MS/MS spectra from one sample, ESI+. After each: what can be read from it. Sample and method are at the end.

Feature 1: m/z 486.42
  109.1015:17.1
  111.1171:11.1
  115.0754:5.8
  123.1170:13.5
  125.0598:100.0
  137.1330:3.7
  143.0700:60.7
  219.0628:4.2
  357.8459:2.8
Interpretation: By mass alone: 143.0700 C7H11O3+, 125.0598 C7H9O2+, 123.1170 C9H15+, 115.0754 C6H11O2+, 111.1171 C8H15+, 109.1015 C8H13+. Retention 8.1 min.

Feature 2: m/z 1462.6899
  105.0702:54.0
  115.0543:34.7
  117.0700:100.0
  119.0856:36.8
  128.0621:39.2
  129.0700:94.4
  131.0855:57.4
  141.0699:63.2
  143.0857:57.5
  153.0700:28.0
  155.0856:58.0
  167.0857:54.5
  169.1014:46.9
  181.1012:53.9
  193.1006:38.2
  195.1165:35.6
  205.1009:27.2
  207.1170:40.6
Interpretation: By mass alone: 169.1014 C13H13+, 155.0856 C12H11+, 143.0857 C11H11+, 141.0699 C11H9+, 131.0855 C10H11+, 129.0700 C10H9+, 119.0856 C9H11+, 117.0700 C9H9+, 115.0543 C9H7+, 105.0702 C8H9+. Retention 8.0 min.

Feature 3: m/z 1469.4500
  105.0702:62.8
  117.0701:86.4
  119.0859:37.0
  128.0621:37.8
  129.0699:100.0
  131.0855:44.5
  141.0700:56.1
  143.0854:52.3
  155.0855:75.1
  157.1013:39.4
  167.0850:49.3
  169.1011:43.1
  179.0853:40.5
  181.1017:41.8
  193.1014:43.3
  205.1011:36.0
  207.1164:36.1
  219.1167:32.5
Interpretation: By mass alone: 169.1011 C13H13+, 157.1013 C12H13+, 155.0855 C12H11+, 143.0854 C11H11+, 141.0700 C11H9+, 131.0855 C10H11+, 129.0699 C10H9+, 119.0859 C9H11+, 117.0701 C9H9+, 105.0702 C8H9+. Retention 8.0 min.

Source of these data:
Organisms in the study include: Homo sapiens, Felis catus
Acquired on: qExactive
Preparation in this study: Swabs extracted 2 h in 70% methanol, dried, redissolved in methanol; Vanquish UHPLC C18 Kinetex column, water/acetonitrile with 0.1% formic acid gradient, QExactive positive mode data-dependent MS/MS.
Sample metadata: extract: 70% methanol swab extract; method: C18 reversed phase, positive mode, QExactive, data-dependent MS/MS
Data set: Fermentation Festival Samples GNPS
